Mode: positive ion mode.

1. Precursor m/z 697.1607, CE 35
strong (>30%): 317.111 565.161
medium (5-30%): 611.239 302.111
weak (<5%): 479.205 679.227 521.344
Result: Candidate ion formulas, none certain: C22H39N2O19P2+ (score 0.25, explains 74%). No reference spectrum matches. It comes off at 46.3 min.

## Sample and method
Listed for the study as a whole: Petroselinum crispum, blank sample
Acquired on: LTQ-FT (Thermo Fisher Scientific)
This injection: cultivar: Paramount; organism: Petroselinum crispum; tissue: shoot; treatment: cultivation shelf grown
Study: LC-MS analysis of parsley
Accession: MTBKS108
